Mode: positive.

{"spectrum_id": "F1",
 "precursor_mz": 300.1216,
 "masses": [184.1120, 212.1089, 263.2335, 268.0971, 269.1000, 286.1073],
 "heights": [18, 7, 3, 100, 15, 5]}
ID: Ranked ion formulas (unconfirmed): C17H18NO4+ (score 0.48, explains 43%). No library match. RT 4.7 min.

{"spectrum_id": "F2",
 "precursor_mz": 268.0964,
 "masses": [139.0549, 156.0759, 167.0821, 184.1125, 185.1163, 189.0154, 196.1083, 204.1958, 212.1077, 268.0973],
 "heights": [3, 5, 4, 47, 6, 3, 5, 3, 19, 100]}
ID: Composition C16H14NO3+; not identified further. This scan alone may not settle the call. Confidence 0.92. RT 4.7 min.
Peaks:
- 139.0549 C11H7+ loss of C5H7NO3
- 184.1125 C13H14N+ loss of C3O3
- 212.1077 C14H14NO+ loss of C2O2
- 268.0973 C16H14NO3+ (precursor)
Structure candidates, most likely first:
- 29% Coumarin 343, O=C(O)c1cc2cc3c4c(c2oc1=O)CCCN4CCC3 as [M+H-H2O]+
- 5% Cc1ncc(CO)c2cc(-c3ccccc3)c(=O)oc12 as [M+H]+
- 3% Cc1cc2oc(=O)ccc2c2c(=O)c3c([nH]c12)CCC3 as [M+H]+
- 63% not listed

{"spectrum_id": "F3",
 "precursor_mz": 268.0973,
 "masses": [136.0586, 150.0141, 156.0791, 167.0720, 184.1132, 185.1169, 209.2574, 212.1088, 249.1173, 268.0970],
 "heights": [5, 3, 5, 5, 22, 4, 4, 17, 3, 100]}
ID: Composition C16H14NO3+; not identified further. This scan alone may not settle the call. RT 4.7 min.

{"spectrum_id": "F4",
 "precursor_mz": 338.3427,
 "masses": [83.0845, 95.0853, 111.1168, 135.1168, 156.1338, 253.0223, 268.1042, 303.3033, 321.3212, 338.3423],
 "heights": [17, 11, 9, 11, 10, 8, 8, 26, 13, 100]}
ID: Likely the lipid FA 22:1 amide (C22H43NO, [M+H]+). RT 4.7 min.

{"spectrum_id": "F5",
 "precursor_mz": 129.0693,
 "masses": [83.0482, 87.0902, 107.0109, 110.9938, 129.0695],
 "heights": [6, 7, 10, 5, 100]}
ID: Tentative composition C10H9+. May be an in-source fragment. RT 4.8 min.

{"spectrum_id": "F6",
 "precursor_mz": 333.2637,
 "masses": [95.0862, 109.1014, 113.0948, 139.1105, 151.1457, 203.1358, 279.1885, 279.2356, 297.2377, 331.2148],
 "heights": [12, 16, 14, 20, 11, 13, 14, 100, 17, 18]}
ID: Composition C18H37O5+; not identified further. This scan alone may not settle the call. RT 4.8 min.

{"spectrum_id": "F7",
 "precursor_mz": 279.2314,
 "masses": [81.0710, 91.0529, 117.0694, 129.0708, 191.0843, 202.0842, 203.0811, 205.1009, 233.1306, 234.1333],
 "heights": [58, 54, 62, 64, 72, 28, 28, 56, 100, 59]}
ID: Tentative composition C18H31O2+. RT 4.9 min.

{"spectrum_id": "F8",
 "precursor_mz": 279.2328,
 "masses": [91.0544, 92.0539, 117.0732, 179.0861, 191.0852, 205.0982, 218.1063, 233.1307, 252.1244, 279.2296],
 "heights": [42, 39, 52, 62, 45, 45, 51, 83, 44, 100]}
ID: Tentative composition C18H31O2+. This scan alone may not settle the call. RT 4.9 min.

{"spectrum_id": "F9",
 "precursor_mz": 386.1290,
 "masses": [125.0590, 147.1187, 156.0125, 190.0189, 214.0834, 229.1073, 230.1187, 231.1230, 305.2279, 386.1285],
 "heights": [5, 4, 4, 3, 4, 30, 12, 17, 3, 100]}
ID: Likely formula C18H19N5O3S ([M+H]+, ion C18H20N5O3S+). This scan alone may not settle the call. Confidence 0.81. RT 4.9 min.
Peaks:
- 125.0590 C7H9O2+
- 214.0834 C11H10N4O+•
- 229.1073 C12H13N4O+ loss of C6H7NO2S
- 231.1230 C12H15N4O+ loss of C6H5NO2S
- 386.1285 C18H20N5O3S+ (precursor)
Structure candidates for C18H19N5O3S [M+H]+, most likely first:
- 13% Nc1ccc(S(=O)(=O)Nc2nc3ccccc3nc2N2CCOCC2)cc1
- 87% not listed

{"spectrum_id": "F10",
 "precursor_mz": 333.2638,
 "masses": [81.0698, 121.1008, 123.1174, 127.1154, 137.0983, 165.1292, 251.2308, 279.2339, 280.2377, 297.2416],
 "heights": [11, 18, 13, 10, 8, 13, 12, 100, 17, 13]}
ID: Likely formula C18H36O5 ([M+H]+, ion C18H37O5+). RT 4.9 min.

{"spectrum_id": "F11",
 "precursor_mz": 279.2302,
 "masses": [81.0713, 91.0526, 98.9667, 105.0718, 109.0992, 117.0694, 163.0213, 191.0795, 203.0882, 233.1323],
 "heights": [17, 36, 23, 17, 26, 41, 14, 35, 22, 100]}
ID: Tentative composition C18H31O2+. This scan alone may not settle the call. RT 4.9 min.

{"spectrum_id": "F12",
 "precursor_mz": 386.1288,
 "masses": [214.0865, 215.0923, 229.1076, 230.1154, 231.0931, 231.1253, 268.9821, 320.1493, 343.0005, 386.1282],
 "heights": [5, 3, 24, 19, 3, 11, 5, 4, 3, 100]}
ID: Likely formula C18H19N5O3S ([M+H]+, ion C18H20N5O3S+). Confidence 0.83. RT 4.9 min.
Peaks:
- 214.0865 C13H12NO2+ loss of C5H8N4OS
- 215.0923 C11H11N4O+ loss of C7H9NO2S
- 229.1076 C12H13N4O+ loss of C6H7NO2S
- 230.1154 C12H14N4O+•
- 231.0931 C13H15N2S+ loss of C5H5N3O3
- 231.1253 C14H17NO2+•
- 320.1493 C18H18N5O+ loss of H2O2S
- 386.1282 C18H20N5O3S+ (precursor)
Structure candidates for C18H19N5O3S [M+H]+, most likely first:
- 15% COc1ccc(C)c(Nc2nccnc2NS(=O)(=O)c2cccc(N)c2)c1
- 5% Nc1ccc(S(=O)(=O)Nc2nc3ccccc3nc2N2CCOCC2)cc1
- 80% not listed

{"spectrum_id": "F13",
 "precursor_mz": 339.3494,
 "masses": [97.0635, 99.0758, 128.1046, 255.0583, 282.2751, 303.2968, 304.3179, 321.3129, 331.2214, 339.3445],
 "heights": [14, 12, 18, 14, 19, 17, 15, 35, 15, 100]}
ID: No confident formula. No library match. RT 4.9 min.

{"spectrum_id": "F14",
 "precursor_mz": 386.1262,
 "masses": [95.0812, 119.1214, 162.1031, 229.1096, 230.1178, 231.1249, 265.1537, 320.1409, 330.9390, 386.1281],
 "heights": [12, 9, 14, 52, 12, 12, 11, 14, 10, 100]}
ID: Likely formula C18H19N5O3S ([M+H]+, ion C18H20N5O3S+). This scan alone may not settle the call. Confidence 0.79. RT 4.9 min.
Peaks:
- 162.1031 C9H12N3+
- 229.1096 C14H15NO2+•
- 230.1178 C14H16NO2+ loss of C4H4N4OS
- 386.1281 C18H20N5O3S+ (precursor)

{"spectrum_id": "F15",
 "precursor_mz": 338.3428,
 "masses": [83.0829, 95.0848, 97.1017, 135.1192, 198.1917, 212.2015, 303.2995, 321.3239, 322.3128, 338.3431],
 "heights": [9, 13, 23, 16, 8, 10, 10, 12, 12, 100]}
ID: Tentative composition C22H44NO+. RT 5.0 min.

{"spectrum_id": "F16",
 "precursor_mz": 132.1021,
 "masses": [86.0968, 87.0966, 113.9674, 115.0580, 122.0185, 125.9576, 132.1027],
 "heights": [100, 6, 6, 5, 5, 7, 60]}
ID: Likely formula C6H13NO2 ([M+H]+, ion C6H14NO2+). This scan alone may not settle the call. Confidence 0.91. RT 5.0 min.
Peaks:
- 86.0968 C5H12N+ loss of CH2O2
- 132.1027 C6H14NO2+ (precursor)
Structure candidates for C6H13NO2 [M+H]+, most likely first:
- 27% Isoleucine, CCC(C)C(N)C(=O)O
- 4% Leucine, CC(C)CC(N)C(=O)O
- 3% (2-amino-3-methylbutan-2-yl) formate, CC(C)C(C)(N)OC=O
- 66% not listed

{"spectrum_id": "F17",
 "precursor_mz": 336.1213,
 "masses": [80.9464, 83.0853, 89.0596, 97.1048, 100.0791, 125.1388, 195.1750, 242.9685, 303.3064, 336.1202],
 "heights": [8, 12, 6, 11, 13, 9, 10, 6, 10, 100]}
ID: Composition C18H19NNaO4+; not identified further. Another ion of the same compound would help confirm this. RT 5.0 min.

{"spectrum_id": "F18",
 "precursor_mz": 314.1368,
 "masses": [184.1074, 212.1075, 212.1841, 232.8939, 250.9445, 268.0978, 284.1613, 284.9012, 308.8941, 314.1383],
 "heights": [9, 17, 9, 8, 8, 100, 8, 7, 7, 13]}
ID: Tentatively Coumarin 314, CCOC(=O)c1cc2cc3c4c(c2oc1=O)CCCN4CCC3 (C18H19NO4, [M+H]+). Confidence 0.58. RT 5.0 min.
Peaks:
- 212.1075 C14H14NO+ loss of C4H6O3
- 268.0978 C16H14NO3+ loss of C2H6O
- 314.1383 C18H20NO4+ (precursor)
Structure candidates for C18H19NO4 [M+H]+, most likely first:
- 58% Coumarin 314, CCOC(=O)c1cc2cc3c4c(c2oc1=O)CCCN4CCC3
- 42% not listed

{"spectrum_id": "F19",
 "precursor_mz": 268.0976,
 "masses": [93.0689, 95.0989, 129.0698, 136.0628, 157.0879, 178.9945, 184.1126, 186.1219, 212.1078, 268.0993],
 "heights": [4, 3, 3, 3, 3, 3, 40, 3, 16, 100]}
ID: Ranked ion formulas (unconfirmed): C16H14NO3+ (score 0.82, explains 54%). The first would be C16H13NO3 as [M+H]+. Assuming C16H14NO3+: assigned ions: 212.1078 C14H14NO+, 184.1126 C13H14N+, 129.0698 C10H9+, 93.0689 C7H9+. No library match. RT 5.0 min.

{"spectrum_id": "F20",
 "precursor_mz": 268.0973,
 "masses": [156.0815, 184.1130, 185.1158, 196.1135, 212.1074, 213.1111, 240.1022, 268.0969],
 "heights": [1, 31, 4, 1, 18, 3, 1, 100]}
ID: Tentative composition C16H14NO3+. This scan alone may not settle the call. RT 5.1 min.

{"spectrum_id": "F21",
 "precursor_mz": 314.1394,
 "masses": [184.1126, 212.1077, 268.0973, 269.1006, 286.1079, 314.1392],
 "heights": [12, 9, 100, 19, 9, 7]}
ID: [M+H]+ of C18H19NO4, probably Coumarin 314, CCOC(=O)c1cc2cc3c4c(c2oc1=O)CCCN4CCC3. Confidence 0.89. RT 5.1 min.
Peaks:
- 184.1126 C13H14N+ loss of C5H6O4
- 212.1077 C14H14NO+ loss of C4H6O3
- 268.0973 C16H14NO3+ loss of C2H6O
- 286.1079 C16H16NO4+ loss of C2H4
- 314.1392 C18H20NO4+ (precursor)
Structure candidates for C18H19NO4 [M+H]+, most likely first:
- 89% Coumarin 314, CCOC(=O)c1cc2cc3c4c(c2oc1=O)CCCN4CCC3
- 11% not listed

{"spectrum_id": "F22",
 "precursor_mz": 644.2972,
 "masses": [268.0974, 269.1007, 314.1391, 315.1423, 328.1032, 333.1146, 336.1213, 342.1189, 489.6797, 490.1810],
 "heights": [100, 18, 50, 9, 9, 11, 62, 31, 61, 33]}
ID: [2M+NH4]+ of C18H19NO4, probably Coumarin 314, CCOC(=O)c1cc2cc3c4c(c2oc1=O)CCCN4CCC3. Another ion of the same compound would help confirm this. Confidence 0.82. RT 5.1 min.
Peaks:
- 268.0974 C16H14NO3+
- 314.1391 C18H20NO4+
- 328.1032 C14H18NO8+
- 336.1213 C20H18NO4+
- 342.1189 C15H20NO8+

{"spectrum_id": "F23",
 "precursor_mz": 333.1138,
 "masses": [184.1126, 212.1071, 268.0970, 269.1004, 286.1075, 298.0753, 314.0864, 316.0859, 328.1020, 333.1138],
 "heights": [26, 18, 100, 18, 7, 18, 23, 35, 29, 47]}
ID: Reads as metal adduct ion. Confidence 0.62. RT 5.1 min.

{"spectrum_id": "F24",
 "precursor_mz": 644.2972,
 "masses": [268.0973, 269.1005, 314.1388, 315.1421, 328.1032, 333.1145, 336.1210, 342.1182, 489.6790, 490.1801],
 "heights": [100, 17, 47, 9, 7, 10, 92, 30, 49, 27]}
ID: [2M+NH4]+ of C18H19NO4, probably Coumarin 314, CCOC(=O)c1cc2cc3c4c(c2oc1=O)CCCN4CCC3. Likely class: Coumarins and derivatives. Another ion of the same compound would help confirm this. Confidence 0.82. RT 5.1 min.
Peaks:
- 268.0973 C16H14NO3+
- 314.1388 C18H20NO4+
- 328.1032 C14H18NO8+
- 336.1210 C20H18NO4+
- 342.1182 C15H20NO8+

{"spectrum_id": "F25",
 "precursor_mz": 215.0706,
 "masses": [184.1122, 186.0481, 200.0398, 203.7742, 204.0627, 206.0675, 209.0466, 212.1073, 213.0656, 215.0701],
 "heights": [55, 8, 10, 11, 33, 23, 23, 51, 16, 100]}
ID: Likely calcium adduct ion: CaC8H14N3Na+. Confidence 0.57. RT 5.1 min.

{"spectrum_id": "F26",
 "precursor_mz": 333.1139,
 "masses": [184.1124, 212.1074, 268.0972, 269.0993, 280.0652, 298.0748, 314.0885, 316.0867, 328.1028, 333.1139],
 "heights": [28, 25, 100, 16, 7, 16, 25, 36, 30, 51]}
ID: Reads as metal adduct ion. Confidence 0.62. RT 5.1 min.

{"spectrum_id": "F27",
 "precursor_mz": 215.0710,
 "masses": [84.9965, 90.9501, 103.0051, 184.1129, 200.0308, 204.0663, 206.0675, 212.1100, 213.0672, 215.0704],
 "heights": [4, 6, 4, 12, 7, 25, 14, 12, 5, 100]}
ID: Likely calcium adduct ion: CaC8H14N3Na+. Confidence 0.57. RT 5.1 min.

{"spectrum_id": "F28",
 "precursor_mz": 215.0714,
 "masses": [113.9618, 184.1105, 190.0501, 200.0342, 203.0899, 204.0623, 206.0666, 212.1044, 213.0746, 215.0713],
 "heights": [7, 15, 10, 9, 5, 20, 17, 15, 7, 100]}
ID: No confident formula. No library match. RT 5.2 min.

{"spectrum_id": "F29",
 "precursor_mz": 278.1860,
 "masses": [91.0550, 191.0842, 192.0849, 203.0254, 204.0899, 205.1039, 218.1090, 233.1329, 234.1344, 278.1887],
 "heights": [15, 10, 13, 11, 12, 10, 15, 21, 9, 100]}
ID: Fragments with one fitting formula: 91.0550 C7H7+. No confident formula. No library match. RT 5.3 min.

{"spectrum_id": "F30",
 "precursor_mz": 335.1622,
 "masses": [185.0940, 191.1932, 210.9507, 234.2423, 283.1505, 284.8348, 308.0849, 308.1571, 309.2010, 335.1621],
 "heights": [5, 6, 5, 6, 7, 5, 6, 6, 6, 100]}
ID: Tentative composition C20H24NaO3+. Another ion of the same compound would help confirm this. RT 5.3 min.

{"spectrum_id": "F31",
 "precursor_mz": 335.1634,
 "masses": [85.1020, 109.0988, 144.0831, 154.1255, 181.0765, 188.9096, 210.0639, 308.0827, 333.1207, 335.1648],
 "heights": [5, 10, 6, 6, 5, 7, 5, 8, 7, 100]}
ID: Tentative composition C17H28NaO3S+. Another ion of the same compound would help confirm this. RT 5.3 min.

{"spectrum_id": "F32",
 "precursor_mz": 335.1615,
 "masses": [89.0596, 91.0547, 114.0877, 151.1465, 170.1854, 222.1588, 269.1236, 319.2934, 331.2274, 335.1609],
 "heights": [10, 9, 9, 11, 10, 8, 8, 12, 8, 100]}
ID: Tentative composition C20H24NaO3+. Another ion of the same compound would help confirm this. RT 5.3 min.

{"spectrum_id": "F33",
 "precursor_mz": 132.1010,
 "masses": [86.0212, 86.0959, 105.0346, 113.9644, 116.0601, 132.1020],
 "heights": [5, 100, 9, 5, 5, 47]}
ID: Likely formula C6H13NO2 ([M+H]+, ion C6H14NO2+). This scan alone may not settle the call. Confidence 0.77. RT 5.5 min.
Peaks:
- 86.0959 C5H12N+ loss of CH2O2
- 132.1020 C6H14NO2+ (precursor)
Structure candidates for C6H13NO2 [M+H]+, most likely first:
- 44% Leucine, CC(C)CC(N)C(=O)O
- 5% Isoleucine, CCC(C)C(N)C(=O)O
- 51% not listed

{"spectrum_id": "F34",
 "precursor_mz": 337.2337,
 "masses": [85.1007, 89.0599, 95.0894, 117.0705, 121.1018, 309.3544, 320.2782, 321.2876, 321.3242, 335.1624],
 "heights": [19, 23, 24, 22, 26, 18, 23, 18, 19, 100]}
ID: Tentative composition C18H34NaO4+. This scan alone may not settle the call. RT 5.5 min.

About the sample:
Source given for the study: Homo sapiens
Mass spectrometer: maXis
Study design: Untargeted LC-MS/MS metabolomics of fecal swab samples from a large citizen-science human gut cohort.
Data set: AmericanGut3K dataset
